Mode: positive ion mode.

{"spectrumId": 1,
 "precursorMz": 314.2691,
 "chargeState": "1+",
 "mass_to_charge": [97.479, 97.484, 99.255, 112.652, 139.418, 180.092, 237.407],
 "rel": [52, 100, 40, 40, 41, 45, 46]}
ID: Composition C18H36NO3+; not identified further. This ion alone may not settle the call. Much of the strong signal is not assigned to this ion. Retention time: 0.7 min. Collision energy 25.

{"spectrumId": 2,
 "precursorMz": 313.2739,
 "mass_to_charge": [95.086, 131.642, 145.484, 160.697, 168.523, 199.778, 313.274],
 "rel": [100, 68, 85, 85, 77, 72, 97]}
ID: Best ion formula, uncertain: C19H37O3+. A better scan would help confirm this. Much of the strong signal is not assigned to this ion. The spectrum may be mixed. Retention time: 0.7 min. Collision energy 25.

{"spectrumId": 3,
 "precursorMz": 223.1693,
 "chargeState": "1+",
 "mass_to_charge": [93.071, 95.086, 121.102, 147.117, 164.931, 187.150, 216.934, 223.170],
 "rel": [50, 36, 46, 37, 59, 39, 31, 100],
 "assignment": ["C7H9+ loss of C7H14O2", "C7H11+ loss of C7H12O2", "C9H13+ loss of C5H10O2", "C11H15+ loss of C3H8O2", "", "C14H19+ loss of 2 H2O", "", "C14H23O2+ precursor"]}
ID: Best ion formula, uncertain: C14H23O2+. Retention time: 0.7 min. Collision energy 25.

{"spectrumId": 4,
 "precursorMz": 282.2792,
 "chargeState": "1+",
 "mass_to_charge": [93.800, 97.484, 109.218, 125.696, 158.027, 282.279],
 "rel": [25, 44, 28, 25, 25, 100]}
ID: Best ion formula, uncertain: C18H36NO+. A better scan would help confirm this. Much of the strong signal is not assigned to this ion. Retention time: 0.7 min. Collision energy 25.

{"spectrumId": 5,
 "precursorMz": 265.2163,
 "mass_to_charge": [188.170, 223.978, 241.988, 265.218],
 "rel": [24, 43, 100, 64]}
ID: Best ion formula, uncertain: C17H29O2+. This ion alone may not settle the call. The spectrum may be mixed. Retention time: 0.7 min. Collision energy 25.

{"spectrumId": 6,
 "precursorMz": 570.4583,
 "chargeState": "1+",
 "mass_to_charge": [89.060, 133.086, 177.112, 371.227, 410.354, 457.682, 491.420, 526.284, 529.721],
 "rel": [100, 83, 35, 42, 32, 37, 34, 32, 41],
 "assignment": ["C4H9O2+", "C6H13O3+", "C8H17O4+", "", "", "", "", "", ""]}
ID: Best ion formula, uncertain: C29H64NO9+. A better scan would help confirm this. Retention time: 0.7 min. Collision energy 25.

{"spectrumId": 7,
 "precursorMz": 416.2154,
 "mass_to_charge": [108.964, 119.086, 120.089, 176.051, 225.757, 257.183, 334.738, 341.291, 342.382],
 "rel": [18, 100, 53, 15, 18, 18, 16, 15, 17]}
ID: Composition C24H31O6+; not identified further. What was isolated is the M+1 isotope of that ion. Retention time: 0.7 min. Collision energy 25.

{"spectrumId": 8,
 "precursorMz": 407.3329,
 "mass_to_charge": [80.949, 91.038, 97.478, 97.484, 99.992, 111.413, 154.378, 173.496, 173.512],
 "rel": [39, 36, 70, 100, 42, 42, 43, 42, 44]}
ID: Best ion formula, uncertain: C23H45NNaO3+. What was isolated is the M+1 isotope of that ion. Retention time: 0.7 min. Collision energy 25.

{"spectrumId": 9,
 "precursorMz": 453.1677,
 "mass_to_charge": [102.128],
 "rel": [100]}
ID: Composition C24H30KO6+; not identified further. This ion alone may not settle the call. Much of the strong signal is not assigned to this ion. The spectrum may be mixed. Retention time: 0.7 min. Collision energy 25.

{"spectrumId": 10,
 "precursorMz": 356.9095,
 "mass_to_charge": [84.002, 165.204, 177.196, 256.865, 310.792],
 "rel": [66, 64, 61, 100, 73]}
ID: Reads as inorganic or metal-containing ion. A better scan would help confirm this. Retention time: 0.7 min. Collision energy 25.

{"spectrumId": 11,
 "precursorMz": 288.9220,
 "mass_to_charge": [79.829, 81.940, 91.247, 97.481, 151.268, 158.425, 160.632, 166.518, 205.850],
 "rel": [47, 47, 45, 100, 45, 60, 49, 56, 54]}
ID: Reads as inorganic or metal-containing ion. A better scan would help confirm this. Retention time: 0.7 min. Collision energy 25.

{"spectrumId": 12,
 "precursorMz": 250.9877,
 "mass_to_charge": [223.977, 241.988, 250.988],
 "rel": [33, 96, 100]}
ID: Reads as inorganic or metal-containing ion. A better scan would help confirm this. Retention time: 0.7 min. Collision energy 25.

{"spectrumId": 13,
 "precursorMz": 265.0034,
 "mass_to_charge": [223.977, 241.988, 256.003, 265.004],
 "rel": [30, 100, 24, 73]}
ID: Likely iron adduct ion: FeC10H11NO4+. Retention time: 0.7 min. Collision energy 25.

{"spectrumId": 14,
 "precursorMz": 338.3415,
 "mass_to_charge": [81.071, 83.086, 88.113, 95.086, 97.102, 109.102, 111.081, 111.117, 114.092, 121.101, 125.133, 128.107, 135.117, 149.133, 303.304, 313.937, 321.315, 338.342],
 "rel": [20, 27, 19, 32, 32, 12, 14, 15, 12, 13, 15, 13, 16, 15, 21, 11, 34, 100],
 "assignment": ["C6H9+", "C6H11+", "C5H14N+", "C7H11+", "C7H13+", "C8H13+", "C7H11O+", "C8H15+", "C6H12NO+", "C9H13+", "C9H17+", "C7H14NO+", "C10H15+", "C11H17+ loss of C11H27NO", "", "", "", "C22H44NO+ precursor"]}
ID: Composition C22H44NO+; not identified further. Class: Fatty Acyls. Retention time: 0.7 min. Collision energy 25.

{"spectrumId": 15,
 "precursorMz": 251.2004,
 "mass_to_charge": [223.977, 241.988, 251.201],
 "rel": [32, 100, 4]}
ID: Best ion formula, uncertain: C16H27O2+. A better scan would help confirm this. Much of the strong signal is not assigned to this ion. The spectrum may be mixed. Retention time: 0.7 min. Collision energy 25.

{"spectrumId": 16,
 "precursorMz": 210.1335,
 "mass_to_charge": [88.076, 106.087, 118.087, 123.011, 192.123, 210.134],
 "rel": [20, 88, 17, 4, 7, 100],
 "assignment": ["C4H10NO+ loss of C4H10O4", "C4H12NO2+ loss of C4H8O3", "C5H12NO2+ loss of C3H8O3", "", "C8H18NO4+ loss of H2O", "C8H20NO5+ precursor"]}
ID: Tentatively bis-tris, OCCN(CCO)C(CO)(CO)CO (C8H19NO5, [M+H]+). The spectrum may be mixed. Retention time: 0.8 min. Collision energy 25.
Structure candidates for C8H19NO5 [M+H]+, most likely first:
- bis-tris, OCCN(CCO)C(CO)(CO)CO, p=66%
- none of these, p=34%

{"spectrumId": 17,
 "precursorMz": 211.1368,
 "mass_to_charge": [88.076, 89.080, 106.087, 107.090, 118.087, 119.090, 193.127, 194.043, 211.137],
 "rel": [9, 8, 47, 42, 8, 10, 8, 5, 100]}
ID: Composition C8H20NO5+; not identified further. What was isolated is the M+1 isotope of that ion. The spectrum may be mixed. Retention time: 0.8 min. Collision energy 25.

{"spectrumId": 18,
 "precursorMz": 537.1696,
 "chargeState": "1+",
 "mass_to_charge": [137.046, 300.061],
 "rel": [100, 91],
 "assignment": ["C5H5N4O+", ""]}
ID: [2M+H]+ of C10H12N4O5; a weak lead is Inosine, O=c1nc[nH]c2c1ncn2C1OC(CO)C(O)C1O or something close to it. This ion alone may not settle the call. Retention time: 0.8 min. Collision energy 25.

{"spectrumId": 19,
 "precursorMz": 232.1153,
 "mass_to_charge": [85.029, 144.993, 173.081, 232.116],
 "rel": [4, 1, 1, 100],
 "assignment": ["C4H5O2+ loss of C4H14NNaO3", "", "C8H13O4+ loss of H6NNaO", "C8H19NNaO5+ precursor"]}
ID: Tentatively bis-tris, OCCN(CCO)C(CO)(CO)CO (C8H19NO5, [M+Na]+). This ion alone may not settle the call. The spectrum may be mixed. Retention time: 0.8 min. Collision energy 25.

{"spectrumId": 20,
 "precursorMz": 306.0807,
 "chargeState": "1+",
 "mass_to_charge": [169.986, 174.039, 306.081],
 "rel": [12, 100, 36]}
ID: [M+Na]+ of C10H13N5O5; a weak lead is Guanosine, Nc1nc2c(ncn2C2OC(CO)C(O)C2O)c(=O)[nH]1 or something close to it. Retention time: 0.8 min. Collision energy 25.
Structure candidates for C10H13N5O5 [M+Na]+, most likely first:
- Guanosine, Nc1nc2c(ncn2C2OC(CO)C(O)C2O)c(=O)[nH]1, p=28%
- none of these, p=72%

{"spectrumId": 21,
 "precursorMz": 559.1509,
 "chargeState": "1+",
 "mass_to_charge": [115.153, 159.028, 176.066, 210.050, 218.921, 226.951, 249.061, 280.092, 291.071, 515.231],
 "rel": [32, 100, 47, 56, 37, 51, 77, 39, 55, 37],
 "assignment": ["", "C5H4N4NaO+", "", "", "", "", "C8H10N4NaO4+", "C10H15N3NaO5+", "", ""]}
ID: [2M+Na]+ of C10H12N4O5; a weak lead is Inosine, O=c1nc[nH]c2c1ncn2C1OC(CO)C(O)C1O or something close to it. This ion alone may not settle the call. Retention time: 0.8 min. Collision energy 25.

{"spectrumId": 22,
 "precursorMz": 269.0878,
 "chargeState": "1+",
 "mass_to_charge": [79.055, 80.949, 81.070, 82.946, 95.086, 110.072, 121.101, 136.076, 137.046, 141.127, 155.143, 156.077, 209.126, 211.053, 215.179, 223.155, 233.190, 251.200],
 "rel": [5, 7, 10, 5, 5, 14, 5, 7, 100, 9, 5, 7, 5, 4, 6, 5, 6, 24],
 "assignment": ["C6H7+ loss of C4H6N4O5", "", "C6H9+ loss of C4H4N4O5", "", "C7H11+ loss of C3H2N4O5", "C5H8N3+ loss of C5H5NO5", "", "C8H10NO+ loss of C2H3N3O4", "C5H5N4O+ loss of C5H8O4", "", "", "C6H10N3O2+ loss of C4H3NO3", "", "", "", "", "", ""]}
ID: [M+H]+ of C10H12N4O5; a weak lead is Inosine, O=c1nc[nH]c2c1ncn2C1OC(CO)C(O)C1O or something close to it. A better scan would help confirm this. Retention time: 0.8 min. Collision energy 25.
Structure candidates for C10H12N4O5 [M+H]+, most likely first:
- Inosine, O=c1nc[nH]c2c1ncn2C1OC(CO)C(O)C1O, p=47%
- Allopurinol riboside, OCC1OC(n2ncc3c(O)ncnc32)C(O)C1O, p=17%
- none of these, p=36%

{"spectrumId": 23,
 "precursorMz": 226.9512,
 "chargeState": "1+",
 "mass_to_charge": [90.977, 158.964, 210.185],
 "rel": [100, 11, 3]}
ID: Likely salt cluster ion: C3HO4F3Na3+. Retention time: 0.8 min. Collision energy 25.

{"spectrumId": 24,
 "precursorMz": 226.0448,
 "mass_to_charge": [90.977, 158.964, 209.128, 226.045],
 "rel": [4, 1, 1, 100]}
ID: Reads as inorganic or metal-containing ion. A better scan would help confirm this. Retention time: 0.8 min. Collision energy 25.

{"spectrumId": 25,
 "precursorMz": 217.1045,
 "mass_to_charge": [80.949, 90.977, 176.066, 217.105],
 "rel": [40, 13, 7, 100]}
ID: Reads as inorganic or metal-containing ion. A better scan would help confirm this. Retention time: 0.8 min. Collision energy 25.

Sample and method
Species: Homo sapiens
Instrument: Thermo Q Exactive Orbitrap
Strain: RCC4
Genotype: STBD1 knockdown (shSTBD1)
Extract: methanol-chloroform lipid extraction
Material: renal cancer cells
Medium: DMEM with 10% fetal bovine serum
Method: positive ion mode
Title: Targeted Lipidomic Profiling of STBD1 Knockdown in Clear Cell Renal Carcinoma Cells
